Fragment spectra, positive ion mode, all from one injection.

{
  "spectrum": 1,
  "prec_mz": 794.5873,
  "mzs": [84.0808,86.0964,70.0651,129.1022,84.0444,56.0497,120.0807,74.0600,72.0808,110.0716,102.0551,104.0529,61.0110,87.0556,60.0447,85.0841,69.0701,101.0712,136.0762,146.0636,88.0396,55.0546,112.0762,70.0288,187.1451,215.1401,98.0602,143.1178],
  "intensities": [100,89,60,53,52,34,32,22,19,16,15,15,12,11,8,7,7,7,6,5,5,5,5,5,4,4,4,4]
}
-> Fragments with one fitting formula: 136.0762 C8H10NO+, 129.1022 C6H13N2O+, 120.0807 C8H10N+, 110.0716 C5H8N3+, 102.0551 C4H8NO2+, 101.0712 C4H9N2O+, 88.0396 C3H6NO2+, 87.0556 C3H7N2O+, 86.0964 C5H12N+, 84.0808 C5H10N+, 84.0444 C4H6NO+, 74.0600 C3H8NO+, 72.0808 C4H10N+, 70.0651 C4H8N+, 69.0701 C5H9+, 60.0447 C2H6NO+, 56.0497 C3H6N+, 55.0546 C4H7+. Commonly read as 120.0807 (phenylalanine immonium), 110.0716 (histidine immonium), 86.0964 (leucine or isoleucine immonium), though other structures fit. Retention time: 5.4 min.

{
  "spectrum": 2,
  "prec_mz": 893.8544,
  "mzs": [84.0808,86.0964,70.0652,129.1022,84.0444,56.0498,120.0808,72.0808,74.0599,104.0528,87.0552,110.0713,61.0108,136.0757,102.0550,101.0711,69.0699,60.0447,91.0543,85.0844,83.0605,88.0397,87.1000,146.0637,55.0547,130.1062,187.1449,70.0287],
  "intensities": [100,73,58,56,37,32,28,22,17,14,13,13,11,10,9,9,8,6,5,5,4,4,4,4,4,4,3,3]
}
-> Fragments with one fitting formula: 136.0757 C8H10NO+, 129.1022 C6H13N2O+, 120.0808 C8H10N+, 110.0713 C5H8N3+, 102.0550 C4H8NO2+, 101.0711 C4H9N2O+, 91.0543 C7H7+, 87.0552 C3H7N2O+, 86.0964 C5H12N+, 84.0808 C5H10N+, 84.0444 C4H6NO+, 74.0599 C3H8NO+, 72.0808 C4H10N+, 70.0652 C4H8N+, 69.0699 C5H9+, 60.0447 C2H6NO+, 56.0498 C3H6N+. Commonly read as 120.0808 (phenylalanine immonium), 86.0964 (leucine or isoleucine immonium), 84.0808 (lysine or pipecolate immonium), though other structures fit. Retention time: 5.4 min.

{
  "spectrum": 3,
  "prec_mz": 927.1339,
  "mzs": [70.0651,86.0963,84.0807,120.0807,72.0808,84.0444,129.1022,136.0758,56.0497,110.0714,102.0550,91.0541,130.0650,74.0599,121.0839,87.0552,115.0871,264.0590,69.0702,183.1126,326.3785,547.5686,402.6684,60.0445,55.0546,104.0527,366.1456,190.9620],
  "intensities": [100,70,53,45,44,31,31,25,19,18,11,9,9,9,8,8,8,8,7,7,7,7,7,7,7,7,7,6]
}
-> Fragments with one fitting formula: 136.0758 C8H10NO+, 130.0650 C9H8N+, 129.1022 C6H13N2O+, 120.0807 C8H10N+, 115.0871 C5H11N2O+, 110.0714 C5H8N3+, 102.0550 C4H8NO2+, 91.0541 C7H7+, 87.0552 C3H7N2O+, 86.0963 C5H12N+, 84.0807 C5H10N+, 84.0444 C4H6NO+, 74.0599 C3H8NO+, 72.0808 C4H10N+, 70.0651 C4H8N+, 69.0702 C5H9+, 60.0445 C2H6NO+, 56.0497 C3H6N+, 55.0546 C4H7+. Commonly read as 136.0758 (tyrosine immonium), 120.0807 (phenylalanine immonium), 110.0714 (histidine immonium), though other structures fit. Retention time: 5.4 min.

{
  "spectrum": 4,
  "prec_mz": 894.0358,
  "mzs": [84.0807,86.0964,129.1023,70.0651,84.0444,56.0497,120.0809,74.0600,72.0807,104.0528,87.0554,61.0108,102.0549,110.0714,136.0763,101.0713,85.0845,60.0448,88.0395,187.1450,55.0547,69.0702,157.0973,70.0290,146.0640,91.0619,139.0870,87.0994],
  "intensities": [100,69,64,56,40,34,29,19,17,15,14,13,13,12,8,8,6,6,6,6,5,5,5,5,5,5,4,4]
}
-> Fragments with one fitting formula: 129.1023 C6H13N2O+, 120.0809 C8H10N+, 110.0714 C5H8N3+, 102.0549 C4H8NO2+, 101.0713 C4H9N2O+, 88.0395 C3H6NO2+, 87.0554 C3H7N2O+, 86.0964 C5H12N+, 84.0807 C5H10N+, 84.0444 C4H6NO+, 74.0600 C3H8NO+, 72.0807 C4H10N+, 70.0651 C4H8N+, 69.0702 C5H9+, 60.0448 C2H6NO+, 56.0497 C3H6N+, 55.0547 C4H7+. Commonly read as 120.0809 (phenylalanine immonium), 86.0964 (leucine or isoleucine immonium), 84.0807 (lysine or pipecolate immonium), though other structures fit. Retention time: 5.4 min.

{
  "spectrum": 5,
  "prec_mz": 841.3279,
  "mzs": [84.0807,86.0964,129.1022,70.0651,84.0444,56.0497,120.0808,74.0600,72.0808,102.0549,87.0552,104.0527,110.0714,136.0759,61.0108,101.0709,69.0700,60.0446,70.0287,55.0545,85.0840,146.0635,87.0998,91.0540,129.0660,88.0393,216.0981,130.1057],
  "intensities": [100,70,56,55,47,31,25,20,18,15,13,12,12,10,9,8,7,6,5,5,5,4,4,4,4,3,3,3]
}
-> Fragments with one fitting formula: 136.0759 C8H10NO+, 129.1022 C6H13N2O+, 120.0808 C8H10N+, 110.0714 C5H8N3+, 102.0549 C4H8NO2+, 101.0709 C4H9N2O+, 87.0552 C3H7N2O+, 86.0964 C5H12N+, 84.0807 C5H10N+, 84.0444 C4H6NO+, 74.0600 C3H8NO+, 72.0808 C4H10N+, 70.0651 C4H8N+, 70.0287 C3H4NO+, 69.0700 C5H9+, 60.0446 C2H6NO+, 56.0497 C3H6N+. Commonly read as 120.0808 (phenylalanine immonium), 86.0964 (leucine or isoleucine immonium), 84.0807 (lysine or pipecolate immonium), though other structures fit. Retention time: 5.4 min.

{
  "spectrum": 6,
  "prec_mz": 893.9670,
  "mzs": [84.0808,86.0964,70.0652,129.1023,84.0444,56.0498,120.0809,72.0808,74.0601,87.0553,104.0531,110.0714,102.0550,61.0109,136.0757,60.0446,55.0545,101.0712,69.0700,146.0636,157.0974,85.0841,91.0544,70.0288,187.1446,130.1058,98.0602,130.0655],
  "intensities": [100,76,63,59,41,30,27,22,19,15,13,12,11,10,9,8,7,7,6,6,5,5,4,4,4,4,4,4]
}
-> Fragments with one fitting formula: 157.0974 C7H13N2O2+, 136.0757 C8H10NO+, 129.1023 C6H13N2O+, 120.0809 C8H10N+, 110.0714 C5H8N3+, 102.0550 C4H8NO2+, 101.0712 C4H9N2O+, 87.0553 C3H7N2O+, 86.0964 C5H12N+, 84.0808 C5H10N+, 84.0444 C4H6NO+, 74.0601 C3H8NO+, 72.0808 C4H10N+, 70.0652 C4H8N+, 69.0700 C5H9+, 60.0446 C2H6NO+, 56.0498 C3H6N+, 55.0545 C4H7+. Commonly read as 120.0809 (phenylalanine immonium), 86.0964 (leucine or isoleucine immonium), 84.0808 (lysine or pipecolate immonium), though other structures fit. Retention time: 5.4 min.

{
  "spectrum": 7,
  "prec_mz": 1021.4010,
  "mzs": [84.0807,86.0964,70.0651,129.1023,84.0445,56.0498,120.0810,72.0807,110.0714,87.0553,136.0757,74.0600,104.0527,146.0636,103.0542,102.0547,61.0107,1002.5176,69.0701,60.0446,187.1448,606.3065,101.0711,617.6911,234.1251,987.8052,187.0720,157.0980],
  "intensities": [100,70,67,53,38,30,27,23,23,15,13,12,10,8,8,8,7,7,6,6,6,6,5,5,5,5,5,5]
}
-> Fragments with one fitting formula: 136.0757 C8H10NO+, 129.1023 C6H13N2O+, 120.0810 C8H10N+, 110.0714 C5H8N3+, 103.0542 C8H7+, 102.0547 C4H8NO2+, 101.0711 C4H9N2O+, 87.0553 C3H7N2O+, 86.0964 C5H12N+, 84.0807 C5H10N+, 84.0445 C4H6NO+, 74.0600 C3H8NO+, 72.0807 C4H10N+, 70.0651 C4H8N+, 69.0701 C5H9+, 60.0446 C2H6NO+, 56.0498 C3H6N+. Commonly read as 120.0810 (phenylalanine immonium), 110.0714 (histidine immonium), 86.0964 (leucine or isoleucine immonium), though other structures fit. Retention time: 5.4 min.

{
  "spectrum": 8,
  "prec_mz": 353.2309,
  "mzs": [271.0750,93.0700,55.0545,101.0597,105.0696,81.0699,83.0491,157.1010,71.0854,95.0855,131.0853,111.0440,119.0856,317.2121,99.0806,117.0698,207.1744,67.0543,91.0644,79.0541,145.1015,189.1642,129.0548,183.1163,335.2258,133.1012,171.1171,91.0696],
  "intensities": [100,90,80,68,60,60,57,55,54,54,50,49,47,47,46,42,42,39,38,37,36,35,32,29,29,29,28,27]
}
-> Best ion formula, uncertain: C20H33O5+. (p = 0.81). Retention time: 5.4 min.
Annotated peaks: 317.2121 C20H29O3+ (loss of 2 H2O); 207.1744 C14H23O+; 189.1642 C14H21+; 183.1163 C14H15+; 171.1171 C13H15+; 157.1010 C12H13+; 145.1015 C11H13+; 133.1012 C10H13+; 131.0853 C10H11+; 129.0548 C6H9O3+; 119.0856 C9H11+; 117.0698 C9H9+; 111.0440 C6H7O2+; 105.0696 C8H9+; 101.0597 C5H9O2+; 99.0806 C6H11O+; 95.0855 C7H11+; 93.0700 C7H9+; 83.0491 C5H7O+; 81.0699 C6H9+; 79.0541 C6H7+; 71.0854 C5H11+; 67.0543 C5H7+; 55.0545 C4H7+
Candidates for C20H32O5 [M+H]+, with the chance of each: CCCCCC(=O)CCC1C(O)CC(=O)C1CCCCC=CC(=O)O (0.07); PGI2, CCCCCC(O)C=CC1C(O)CC2OC(=CCCCC(=O)O)CC21 (0.04); CCCCCC(=O)CCC1C(O)CC(O)C1C=CC(C)=CC(=O)OC (0.03); none of these (0.86)

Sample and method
Organism or sample type: Mus musculus
Acquired on: Q Exactive
Run details: material: ileum; extract: 70% methanol
Project: BAAT knockout mouse metabolome
